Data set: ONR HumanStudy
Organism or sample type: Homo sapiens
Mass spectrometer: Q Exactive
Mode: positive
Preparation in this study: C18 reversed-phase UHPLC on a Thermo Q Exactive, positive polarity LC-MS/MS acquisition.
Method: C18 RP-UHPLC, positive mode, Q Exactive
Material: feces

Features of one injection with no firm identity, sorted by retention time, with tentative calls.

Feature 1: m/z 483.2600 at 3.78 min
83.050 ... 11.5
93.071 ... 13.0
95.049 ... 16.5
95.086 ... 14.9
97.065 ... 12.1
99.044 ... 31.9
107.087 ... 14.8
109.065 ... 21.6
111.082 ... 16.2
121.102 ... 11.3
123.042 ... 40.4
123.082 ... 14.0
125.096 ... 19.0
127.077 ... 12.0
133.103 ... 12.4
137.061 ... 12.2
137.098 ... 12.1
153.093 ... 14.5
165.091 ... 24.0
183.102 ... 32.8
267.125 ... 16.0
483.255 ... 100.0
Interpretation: By mass alone: 121.102 C9H13+, 111.082 C7H11O+, 107.087 C8H11+, 95.086 C7H11+, 93.071 C7H9+. Formula: undetermined. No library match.

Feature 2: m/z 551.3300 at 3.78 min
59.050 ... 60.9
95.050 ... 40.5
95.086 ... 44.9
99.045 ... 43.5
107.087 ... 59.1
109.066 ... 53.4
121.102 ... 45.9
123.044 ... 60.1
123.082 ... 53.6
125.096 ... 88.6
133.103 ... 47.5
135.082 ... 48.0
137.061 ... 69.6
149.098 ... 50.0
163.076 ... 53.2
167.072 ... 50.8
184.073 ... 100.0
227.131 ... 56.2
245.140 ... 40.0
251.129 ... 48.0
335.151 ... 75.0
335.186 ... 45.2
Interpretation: By mass alone: 121.102 C9H13+, 109.066 C7H9O+, 107.087 C8H11+, 99.045 C5H7O2+, 95.086 C7H11+, 59.050 C3H7O+. Formula: undetermined. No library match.

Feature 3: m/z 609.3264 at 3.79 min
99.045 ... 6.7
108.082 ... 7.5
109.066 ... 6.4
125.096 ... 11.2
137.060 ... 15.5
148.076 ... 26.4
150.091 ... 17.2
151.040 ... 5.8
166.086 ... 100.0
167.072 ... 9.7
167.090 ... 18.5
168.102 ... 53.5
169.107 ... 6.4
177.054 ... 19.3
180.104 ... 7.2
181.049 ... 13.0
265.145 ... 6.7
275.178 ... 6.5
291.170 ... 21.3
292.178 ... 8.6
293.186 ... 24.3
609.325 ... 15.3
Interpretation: Likely formula C33H44N4O7 ([M+H]+, ion C33H45N4O7+). Likely class: Tetrapyrroles and derivatives. Estimated probability 0.84.
Chance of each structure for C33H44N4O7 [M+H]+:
CCC1=C(C)C(Cc2[nH]c(Cc3[nH]c(CC4NC(=O)C(C)=C4CCO)c(C)c3CCC(=O)O)c(CCC(=O)O)c2C)NC1=O 0.10
something else 0.90
Fragment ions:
99.045 C5H7O2+
108.082 C7H10N+
109.066 C7H9O+
137.060 C8H9O2+
148.076 C9H10NO+
150.091 C9H12NO+
151.040 C8H7O3+
166.086 C9H12NO2+
168.102 C9H14NO2+
177.054 C10H9O3+
181.049 C9H9O4+
275.178 C21H23+
291.170 C16H23N2O3+
293.186 C16H25N2O3+
609.325 C33H45N4O7+ precursor

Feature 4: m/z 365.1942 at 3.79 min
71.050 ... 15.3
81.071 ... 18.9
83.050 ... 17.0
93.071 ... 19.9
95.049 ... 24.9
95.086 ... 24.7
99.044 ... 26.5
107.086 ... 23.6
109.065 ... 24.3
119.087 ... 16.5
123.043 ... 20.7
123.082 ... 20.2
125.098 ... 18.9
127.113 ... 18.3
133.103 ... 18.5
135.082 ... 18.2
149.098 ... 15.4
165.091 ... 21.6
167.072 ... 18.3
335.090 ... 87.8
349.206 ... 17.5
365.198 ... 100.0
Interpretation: Ion formula probably C20H29O6+. Estimated probability 0.61.
Fragment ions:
71.050 C4H7O+
81.071 C6H9+
83.050 C5H7O+
93.071 C7H9+
95.049 C6H7O+
95.086 C7H11+
99.044 C5H7O2+
107.086 C8H11+
109.065 C7H9O+
119.087 C9H11+
165.091 C10H13O2+
365.198 C20H29O6+ precursor

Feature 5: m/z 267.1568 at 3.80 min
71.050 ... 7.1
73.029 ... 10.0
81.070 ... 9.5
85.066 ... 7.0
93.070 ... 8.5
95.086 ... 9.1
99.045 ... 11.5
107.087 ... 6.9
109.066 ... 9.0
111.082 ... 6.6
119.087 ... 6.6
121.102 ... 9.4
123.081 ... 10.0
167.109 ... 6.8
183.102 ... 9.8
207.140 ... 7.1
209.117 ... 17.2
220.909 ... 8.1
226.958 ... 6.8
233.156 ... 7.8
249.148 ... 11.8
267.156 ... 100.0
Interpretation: Precursor loses H2O to 249.148. Tentative formulas, best first: C15H23O4+ (77% of fragment height). Assuming C15H23O4+: fragments: 249.148 C15H21O3+, 209.117 C12H17O3+, 183.102 C10H15O3+, 121.102 C9H13+, 119.087 C9H11+, 111.082 C7H11O+, 109.066 C7H9O+, 107.087 C8H11+, 99.045 C5H7O2+, 95.086 C7H11+, 93.070 C7H9+, 85.066 C5H9O+, 81.070 C6H9+, 73.029 C3H5O2+, 71.050 C4H7O+. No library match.

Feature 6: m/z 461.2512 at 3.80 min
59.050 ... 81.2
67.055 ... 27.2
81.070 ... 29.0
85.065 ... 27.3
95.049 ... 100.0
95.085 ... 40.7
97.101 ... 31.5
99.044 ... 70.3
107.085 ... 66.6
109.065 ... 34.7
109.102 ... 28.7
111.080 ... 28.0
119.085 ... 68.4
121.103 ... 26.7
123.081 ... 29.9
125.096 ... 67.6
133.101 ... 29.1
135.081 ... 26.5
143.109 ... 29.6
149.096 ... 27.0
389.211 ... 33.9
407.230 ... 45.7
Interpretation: By mass alone: 133.101 C10H13+, 119.085 C9H11+, 109.102 C8H13+, 107.085 C8H11+, 97.101 C7H13+, 95.085 C7H11+, 81.070 C6H9+, 67.055 C5H7+, 59.050 C3H7O+. Tentative formulas, best first: C26H37O7+ (91% of fragment height). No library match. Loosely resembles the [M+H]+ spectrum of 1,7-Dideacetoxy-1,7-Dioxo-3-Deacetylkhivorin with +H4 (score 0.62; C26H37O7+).

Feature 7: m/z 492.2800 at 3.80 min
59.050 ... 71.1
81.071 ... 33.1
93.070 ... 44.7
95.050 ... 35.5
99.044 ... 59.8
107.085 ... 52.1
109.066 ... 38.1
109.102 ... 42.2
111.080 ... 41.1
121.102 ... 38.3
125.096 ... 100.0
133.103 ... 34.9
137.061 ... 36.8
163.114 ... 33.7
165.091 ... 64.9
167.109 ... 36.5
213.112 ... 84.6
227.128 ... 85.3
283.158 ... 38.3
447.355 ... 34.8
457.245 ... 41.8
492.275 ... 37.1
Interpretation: Ion formula probably C23H42NO10+. This scan alone may not settle the call. Estimated probability 0.86.
Fragment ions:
59.050 C3H7O+
81.071 C6H9+
93.070 C7H9+
95.050 C6H7O+
99.044 C5H7O2+
107.085 C8H11+
109.066 C7H9O+
109.102 C8H13+
111.080 C7H11O+
121.102 C9H13+
165.091 C10H13O2+
213.112 C11H17O4+
227.128 C12H19O4+
457.245 C23H37O9+ loss of H2O + NH3
492.275 C23H42NO10+ precursor

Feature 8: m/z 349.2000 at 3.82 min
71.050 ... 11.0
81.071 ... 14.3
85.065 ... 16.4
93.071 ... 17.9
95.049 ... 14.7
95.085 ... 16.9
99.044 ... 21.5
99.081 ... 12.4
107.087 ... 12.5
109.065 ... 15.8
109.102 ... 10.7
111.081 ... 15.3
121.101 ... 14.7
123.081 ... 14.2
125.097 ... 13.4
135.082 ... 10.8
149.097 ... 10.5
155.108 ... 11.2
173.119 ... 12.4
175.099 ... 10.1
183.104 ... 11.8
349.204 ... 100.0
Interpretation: Ion formula probably C20H29O5+. This scan alone may not settle the call. Estimated probability 0.79.
Fragment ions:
71.050 C4H7O+
81.071 C6H9+
85.065 C5H9O+
93.071 C7H9+
95.049 C6H7O+
95.085 C7H11+
99.044 C5H7O2+
99.081 C6H11O+
107.087 C8H11+
109.065 C7H9O+
109.102 C8H13+
111.081 C7H11O+
121.101 C9H13+
149.097 C10H13O+
349.204 C20H29O5+ precursor
